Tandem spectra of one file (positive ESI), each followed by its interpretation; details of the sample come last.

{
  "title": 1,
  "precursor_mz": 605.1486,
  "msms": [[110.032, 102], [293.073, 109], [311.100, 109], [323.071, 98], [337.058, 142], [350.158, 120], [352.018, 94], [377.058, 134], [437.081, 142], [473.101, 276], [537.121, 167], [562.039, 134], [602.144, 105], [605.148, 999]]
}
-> Ion C26H30NaO15+, likely [M+Na]+ of C26H30O15; structure open. Another ion of the same compound would help confirm this. RT 1.8 min.
Peak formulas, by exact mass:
- 605.148: precursor
- 473.101: C21H22NaO11+ loss of C5H8O4
- 377.058: C10H17O15+
- 337.058: C8H17O14+
- 311.100: C20H16NaO2+
- 293.073: C7H17O12+

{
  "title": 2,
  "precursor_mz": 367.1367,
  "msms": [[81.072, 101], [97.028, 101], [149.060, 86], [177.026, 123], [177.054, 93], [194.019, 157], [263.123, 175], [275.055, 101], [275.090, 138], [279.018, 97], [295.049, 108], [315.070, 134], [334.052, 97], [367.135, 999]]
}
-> Ion formula probably C16H24NaO8+. A better scan would help confirm this. RT 1.8 min.

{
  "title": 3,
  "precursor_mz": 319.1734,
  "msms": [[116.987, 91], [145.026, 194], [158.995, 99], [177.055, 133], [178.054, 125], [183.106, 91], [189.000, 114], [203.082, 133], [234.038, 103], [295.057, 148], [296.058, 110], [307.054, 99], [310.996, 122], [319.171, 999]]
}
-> Ion formula probably C13H28NaO7+. Another ion of the same compound would help confirm this. RT 1.9 min.

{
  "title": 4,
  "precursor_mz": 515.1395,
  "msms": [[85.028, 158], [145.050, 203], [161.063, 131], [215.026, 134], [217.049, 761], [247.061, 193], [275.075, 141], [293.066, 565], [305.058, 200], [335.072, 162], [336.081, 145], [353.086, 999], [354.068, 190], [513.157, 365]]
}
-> Composition C22H27O14+; not identified further. A better scan would help confirm this. RT 1.9 min.
Peak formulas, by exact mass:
- 353.086: C16H17O9+ loss of C6H10O5
- 335.072: C16H15O8+ loss of C6H12O6
- 293.066: C14H13O7+
- 275.075: C11H15O8+
- 247.061: C13H11O5+
- 217.049: C12H9O4+
- 145.050: C6H9O4+
- 85.028: C4H5O2+

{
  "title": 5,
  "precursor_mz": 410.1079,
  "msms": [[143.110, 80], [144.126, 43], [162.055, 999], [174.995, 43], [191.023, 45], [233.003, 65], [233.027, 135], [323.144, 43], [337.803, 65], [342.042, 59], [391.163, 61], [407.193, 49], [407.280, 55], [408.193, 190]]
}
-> Ion C18H20NO10+, likely [M+H]+ of C18H19NO10; structure open. A better scan would help confirm this. RT 1.9 min.
Peak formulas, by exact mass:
- 342.042: C13H12NO10+ loss of C5H8
- 233.027: C8H9O8+ loss of C10H11NO2
- 162.055: C9H8NO2+

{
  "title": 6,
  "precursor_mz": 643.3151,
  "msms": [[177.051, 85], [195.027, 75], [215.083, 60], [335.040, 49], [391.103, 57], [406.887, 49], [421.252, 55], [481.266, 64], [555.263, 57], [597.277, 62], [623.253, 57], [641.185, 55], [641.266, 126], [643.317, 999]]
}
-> Composition C26H52NaO16+; not identified further. Another ion of the same compound would help confirm this. RT 2.0 min.

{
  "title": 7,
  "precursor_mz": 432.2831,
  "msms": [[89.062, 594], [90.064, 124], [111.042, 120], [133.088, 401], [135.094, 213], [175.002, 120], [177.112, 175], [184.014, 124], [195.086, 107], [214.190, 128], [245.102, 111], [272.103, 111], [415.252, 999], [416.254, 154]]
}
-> Ion formula probably C18H42NO10+. A better scan would help confirm this. RT 2.0 min.
Peak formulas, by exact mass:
- 415.252: C18H39O10+ loss of NH3
- 195.086: C7H15O6+
- 177.112: C8H17O4+

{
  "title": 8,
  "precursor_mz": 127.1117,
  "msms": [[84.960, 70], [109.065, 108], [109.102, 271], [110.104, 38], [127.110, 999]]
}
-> Ion C8H15O+, likely [M+H]+ of C8H14O; structure open. RT 2.0 min.
Possible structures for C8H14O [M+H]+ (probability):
- 0.07 3-methyl-4-methylidenecyclohexan-1-ol, C=C1CCC(O)CC1C
- 0.05 2,3,6-trimethyl-3,6-dihydro-2H-pyran, CC1C=CC(C)C(C)O1
- 0.05 2-methyl-3-methylidenecyclohexan-1-ol, C=C1CCCC(O)C1C
- 0.04 2,4,4-trimethylcyclopentan-1-one, CC1CC(C)(C)CC1=O
- 0.79 other
Peak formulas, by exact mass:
- 127.110: precursor
- 109.102: C8H13+ loss of H2O

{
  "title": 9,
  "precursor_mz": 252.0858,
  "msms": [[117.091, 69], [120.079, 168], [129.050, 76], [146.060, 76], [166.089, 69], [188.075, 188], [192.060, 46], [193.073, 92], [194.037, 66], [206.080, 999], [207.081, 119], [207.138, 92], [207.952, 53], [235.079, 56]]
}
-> Ion C12H14NO5+, likely [M+H]+ of C12H13NO5; structure open. A better scan would help confirm this. RT 2.0 min.
Possible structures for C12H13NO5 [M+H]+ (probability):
- 0.28 n-carboxyacetyl-d-phenylalanine, O=C(O)CC(=O)NC(Cc1ccccc1)C(=O)O
- 0.04 2-[(2-methoxy-2-oxoacetyl)amino]-3-phenylpropanoic acid, COC(=O)C(=O)NC(Cc1ccccc1)C(=O)O (in silico)
- 0.68 other
Peak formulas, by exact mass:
- 206.080: C11H12NO3+ loss of CH2O2
- 146.060: C9H8NO+ loss of C3H6O4
- 120.079: C8H10N+ loss of C4H4O5

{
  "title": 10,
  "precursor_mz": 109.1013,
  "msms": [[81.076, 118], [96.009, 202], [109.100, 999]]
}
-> Ion formula probably C8H13+. A better scan would help confirm this. RT 2.0 min.

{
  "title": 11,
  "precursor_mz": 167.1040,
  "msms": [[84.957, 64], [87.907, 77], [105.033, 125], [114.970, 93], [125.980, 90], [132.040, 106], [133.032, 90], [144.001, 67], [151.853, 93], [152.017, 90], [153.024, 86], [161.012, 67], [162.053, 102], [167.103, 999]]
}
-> Ion formula probably C6H11N6+. A better scan would help confirm this. RT 2.0 min.

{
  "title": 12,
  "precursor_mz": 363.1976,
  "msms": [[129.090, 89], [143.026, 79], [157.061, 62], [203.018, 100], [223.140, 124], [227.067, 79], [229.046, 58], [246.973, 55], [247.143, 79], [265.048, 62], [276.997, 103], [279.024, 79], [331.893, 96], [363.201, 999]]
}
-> Composition C15H32NaO8+; not identified further. Another ion of the same compound would help confirm this. RT 2.0 min.

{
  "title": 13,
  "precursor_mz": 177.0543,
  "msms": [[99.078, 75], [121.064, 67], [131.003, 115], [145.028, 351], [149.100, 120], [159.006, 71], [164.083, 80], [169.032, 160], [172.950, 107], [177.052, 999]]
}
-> Ion formula probably C10H9O3+. RT 2.1 min.

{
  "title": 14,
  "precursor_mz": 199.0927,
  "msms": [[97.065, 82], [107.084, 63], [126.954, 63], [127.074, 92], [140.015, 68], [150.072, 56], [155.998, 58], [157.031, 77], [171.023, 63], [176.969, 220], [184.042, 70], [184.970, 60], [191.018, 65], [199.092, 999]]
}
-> Ion formula probably C8H16NaO4+. Another ion of the same compound would help confirm this. RT 2.1 min.

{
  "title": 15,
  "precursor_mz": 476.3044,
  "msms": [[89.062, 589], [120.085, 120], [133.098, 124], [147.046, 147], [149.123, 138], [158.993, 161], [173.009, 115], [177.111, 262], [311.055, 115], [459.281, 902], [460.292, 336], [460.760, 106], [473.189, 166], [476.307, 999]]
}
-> Ion formula probably C20H46NO11+. A better scan would help confirm this. RT 2.1 min.

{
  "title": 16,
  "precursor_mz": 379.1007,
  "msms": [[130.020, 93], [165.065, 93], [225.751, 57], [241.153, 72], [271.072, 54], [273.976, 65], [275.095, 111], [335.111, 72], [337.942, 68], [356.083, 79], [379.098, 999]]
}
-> Ion formula probably C16H20NaO9+. Another ion of the same compound would help confirm this. RT 2.2 min.

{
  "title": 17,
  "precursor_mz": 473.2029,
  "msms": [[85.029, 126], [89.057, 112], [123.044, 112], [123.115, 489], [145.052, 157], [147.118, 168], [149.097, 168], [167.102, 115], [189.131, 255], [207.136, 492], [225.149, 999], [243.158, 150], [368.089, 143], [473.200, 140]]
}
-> Ion formula probably C22H33O11+. RT 2.2 min.
Peak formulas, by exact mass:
- 473.200: precursor
- 243.158: C13H23O4+
- 225.149: C13H21O3+
- 207.136: C13H19O2+
- 149.097: C10H13O+
- 123.115: C9H15+
- 123.044: C7H7O2+
- 85.029: C4H5O2+

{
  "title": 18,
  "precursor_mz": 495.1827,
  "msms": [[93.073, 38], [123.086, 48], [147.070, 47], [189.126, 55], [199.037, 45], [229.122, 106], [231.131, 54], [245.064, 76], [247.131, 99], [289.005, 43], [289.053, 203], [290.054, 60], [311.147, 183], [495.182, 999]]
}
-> Ion formula probably C24H31O11+. A better scan would help confirm this. RT 2.2 min.
Peak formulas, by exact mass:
- 495.182: precursor
- 311.147: C16H23O6+ loss of C8H8O5
- 289.053: C11H13O9+
- 247.131: C15H19O3+
- 245.064: C10H13O7+
- 229.122: C15H17O2+
- 199.037: C12H7O3+
- 189.126: C13H17O+

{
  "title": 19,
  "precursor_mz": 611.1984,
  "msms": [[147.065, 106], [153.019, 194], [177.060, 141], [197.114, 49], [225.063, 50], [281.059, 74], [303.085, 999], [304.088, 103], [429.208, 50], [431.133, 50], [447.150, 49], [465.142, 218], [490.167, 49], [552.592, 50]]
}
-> [M+H]+ of C28H34O15; a weak lead is Hesperidin, COc1ccc(C2CC(=O)c3c(O)cc(OC4OC(COC5OC(C)C(O)C(O)C5O)C(O)C(O)C4O)cc3O2)cc1O or something close to it. RT 2.2 min.
Possible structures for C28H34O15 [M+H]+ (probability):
- 0.63 Hesperidin, COc1ccc(C2CC(=O)c3c(O)cc(OC4OC(COC5OC(C)C(O)C(O)C5O)C(O)C(O)C4O)cc3O2)cc1O
- 0.04 Clematin, COc1cc(C2CC(=O)c3c(O)cc(OC4OC(COC5OC(C)C(O)C(O)C5O)C(O)C(O)C4O)cc3O2)ccc1O
- 0.04 Neohesperidin, COc1ccc(C2CC(=O)c3c(O)cc(OC4OC(CO)C(O)C(O)C4OC4OC(C)C(O)C(O)C4O)cc3O2)cc1O
- 0.03 COc1ccc(C=CC(=O)c2c(O)cc(OC3OC(CO)C(O)C(O)C3OC3OC(C)C(O)C(O)C3O)cc2O)cc1O
- 0.26 other
Peak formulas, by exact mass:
- 465.142: C22H25O11+ loss of C6H10O4
- 447.150: C19H27O12+ loss of C9H8O3
- 431.133: C22H23O9+ loss of C6H12O6
- 303.085: C16H15O6+
- 147.065: C6H11O4+

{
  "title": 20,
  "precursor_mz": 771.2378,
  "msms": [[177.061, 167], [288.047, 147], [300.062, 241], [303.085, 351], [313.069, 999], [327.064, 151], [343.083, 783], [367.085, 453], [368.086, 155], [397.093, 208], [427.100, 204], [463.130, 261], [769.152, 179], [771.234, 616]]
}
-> Ion formula probably C34H43O20+. RT 2.2 min.
Peak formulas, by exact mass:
- 771.234: precursor
- 463.130: C15H27O16+
- 427.100: C22H19O9+
- 367.085: C13H19O12+
- 327.064: C21H11O4+
- 313.069: C17H13O6+
- 303.085: C16H15O6+

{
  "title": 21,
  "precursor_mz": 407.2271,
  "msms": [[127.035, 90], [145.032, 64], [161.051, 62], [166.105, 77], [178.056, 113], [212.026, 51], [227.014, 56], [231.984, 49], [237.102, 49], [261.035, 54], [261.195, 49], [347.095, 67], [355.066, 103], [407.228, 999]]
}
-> Ion formula probably C17H36NaO9+. Another ion of the same compound would help confirm this. RT 2.2 min.

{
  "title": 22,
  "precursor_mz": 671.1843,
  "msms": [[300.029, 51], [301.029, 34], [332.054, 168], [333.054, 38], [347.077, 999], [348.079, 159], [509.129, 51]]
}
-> Ion C29H35O18+, likely [M+H]+ of C29H34O18; structure open. RT 2.2 min.
Possible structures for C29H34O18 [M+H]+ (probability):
- 0.08 COc1cc(-c2oc3cc(O)c(OC)c(O)c3c(=O)c2OC2OC(COC3OC(CO)C(O)C(O)C3O)C(O)C(O)C2O)ccc1O
- 0.03 Limocitrin 3-O-sophoroside, COc1cc(-c2oc3c(OC)c(O)cc(O)c3c(=O)c2OC2OC(CO)C(O)C(O)C2OC2OC(CO)C(O)C(O)C2O)ccc1O
- 0.03 COc1cc(-c2oc3c(OC)c(O)cc(O)c3c(=O)c2OC2OC(COC3OC(CO)C(O)C(O)C3O)C(O)C(O)C2O)ccc1O (in silico)
- 0.86 other
Peak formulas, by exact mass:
- 509.129: C23H25O13+ loss of C6H10O5
- 347.077: C17H15O8+

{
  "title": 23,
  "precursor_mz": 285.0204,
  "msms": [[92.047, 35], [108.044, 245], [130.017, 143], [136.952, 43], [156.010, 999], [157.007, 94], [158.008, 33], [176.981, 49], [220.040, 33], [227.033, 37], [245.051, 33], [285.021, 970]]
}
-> Likely Sulfachloropyridazine, Nc1ccc(S(=O)(=O)Nc2ccc(Cl)nn2)cc1 (C10H9ClN4O2S, [M+H]+). RT 2.3 min.
Possible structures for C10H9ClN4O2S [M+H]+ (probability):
- 0.88 Sulfachloropyridazine, Nc1ccc(S(=O)(=O)Nc2ccc(Cl)nn2)cc1
- 0.04 Sulfaclozine, Nc1ccc(S(=O)(=O)Nc2cncc(Cl)n2)cc1
- 0.08 other
Peak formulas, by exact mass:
- 285.021: precursor
- 156.010: C6H6NO2S+ (*S(=O)(=O)c1ccc(N)cc1)
- 130.017: C4H5ClN3+ (*Nc1ccc(Cl)nn1)
- 108.044: C6H6NO+ loss of C4H4ClN3OS

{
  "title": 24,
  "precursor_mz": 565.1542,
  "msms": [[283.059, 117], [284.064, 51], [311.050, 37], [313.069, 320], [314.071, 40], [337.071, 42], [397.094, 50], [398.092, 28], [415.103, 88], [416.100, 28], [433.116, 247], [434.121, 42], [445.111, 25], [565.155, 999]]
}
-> [M+H]+ of C26H28O14; a weak lead is O=c1cc(-c2ccc(O)cc2)oc2c(C3OC(CO)C(O)C(O)C3OC3OC(CO)C(O)C3O)c(O)cc(O)c12 or something close to it. RT 2.3 min.
Possible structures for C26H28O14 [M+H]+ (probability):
- 0.10 Isovitexin 2''-O-arabinoside, O=c1cc(-c2ccc(O)cc2)oc2cc(O)c(C3OC(CO)C(O)C(O)C3OC3OCC(O)C(O)C3O)c(O)c12
- 0.06 O=c1cc(-c2ccc(O)cc2)oc2c(C3OC(CO)C(O)C(O)C3OC3OCC(O)C(O)C3O)c(O)cc(O)c12
- 0.04 O=c1cc(-c2ccc(O)cc2)oc2c(C3OC(CO)C(O)C(O)C3OC3OC(CO)C(O)C3O)c(O)cc(O)c12
- 0.80 other
Peak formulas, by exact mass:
- 565.155: precursor
- 445.111: C22H21O10+ loss of C4H8O4
- 337.071: C19H13O6+
- 313.069: C17H13O6+
- 283.059: C16H11O5+

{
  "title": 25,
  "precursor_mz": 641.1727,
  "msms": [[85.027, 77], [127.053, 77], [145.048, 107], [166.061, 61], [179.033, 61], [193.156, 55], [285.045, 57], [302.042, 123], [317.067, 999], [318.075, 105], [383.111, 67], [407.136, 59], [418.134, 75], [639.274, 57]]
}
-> Ion C28H33O17+, likely [M+H]+ of C28H32O17; structure open. RT 2.3 min.
Possible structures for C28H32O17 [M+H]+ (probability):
- 0.07 Isorhamnetin 3-sophoroside, COc1cc(-c2oc3cc(O)cc(O)c3c(=O)c2OC2OC(CO)C(O)C(O)C2OC2OC(CO)C(O)C(O)C2O)ccc1O
- 0.06 RH-Mpap, COc1cc(O)c2c(=O)c(OC3OC(CO)C(O)C(O)C3OC3OC(CO)C(O)C(O)C3O)c(-c3ccc(O)c(O)c3)oc2c1
- 0.05 Isorhamnetin 3-gentiobioside, COc1cc(-c2oc3cc(O)cc(O)c3c(=O)c2OC2OC(COC3OC(CO)C(O)C(O)C3O)C(O)C(O)C2O)ccc1O
- 0.82 other
Peak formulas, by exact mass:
- 383.111: C21H19O7+
- 285.045: C8H13O11+
- 193.156: C13H21O+
- 179.033: C9H7O4+
- 145.048: C6H9O4+
- 127.053: C10H7+
- 85.027: C4H5O2+

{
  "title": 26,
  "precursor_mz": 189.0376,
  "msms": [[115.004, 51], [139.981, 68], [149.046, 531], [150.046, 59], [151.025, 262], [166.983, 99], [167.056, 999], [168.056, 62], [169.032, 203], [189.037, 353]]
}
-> Likely siloxane background ion. RT 2.4 min.

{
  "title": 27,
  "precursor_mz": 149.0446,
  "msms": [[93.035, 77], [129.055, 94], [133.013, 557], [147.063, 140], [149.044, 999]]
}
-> Ion formula probably C4H6N4NaO+. A better scan would help confirm this. RT 2.4 min.

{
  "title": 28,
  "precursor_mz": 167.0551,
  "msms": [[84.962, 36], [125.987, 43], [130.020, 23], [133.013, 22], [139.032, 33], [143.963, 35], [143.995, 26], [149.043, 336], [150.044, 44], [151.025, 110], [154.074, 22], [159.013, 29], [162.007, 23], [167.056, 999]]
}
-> Ion C5H11O6+, likely [M+H]+ of C5H10O6; structure open. A better scan would help confirm this. RT 2.4 min.
Possible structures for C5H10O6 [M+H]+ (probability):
- 0.24 Xylonic acid, O=C(O)C(O)C(O)C(O)CO
- 0.05 Xylan,Birch, OC1OC(O)C(O)C(O)C1O
- 0.71 other
Peak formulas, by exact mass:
- 167.056: precursor
- 149.043: C5H9O5+ loss of H2O
- 133.013: C4H5O5+ loss of CH6O

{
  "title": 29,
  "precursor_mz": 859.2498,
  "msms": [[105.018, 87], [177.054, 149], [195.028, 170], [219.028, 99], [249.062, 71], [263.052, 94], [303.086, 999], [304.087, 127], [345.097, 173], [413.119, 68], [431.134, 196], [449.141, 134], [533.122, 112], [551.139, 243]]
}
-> Ion C37H47O23+, likely [M+H]+ of C37H46O23; structure open. Likely class: Flavonoids. RT 2.5 min.
Peak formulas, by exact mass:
- 449.141: C22H25O10+
- 345.097: C18H17O7+
- 303.086: C16H15O6+
- 263.052: C13H11O6+
- 219.028: C11H7O5+
- 195.028: C9H7O5+
- 177.054: C10H9O3+
- 105.018: C3H5O4+

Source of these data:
Sample origin: Citrus sinensis
Acquired on: maXis 4G
Extract: ethanol (100%)
Material: leaf
Data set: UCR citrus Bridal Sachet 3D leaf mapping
Tags: citrus, orange, HLB, greening, leaf
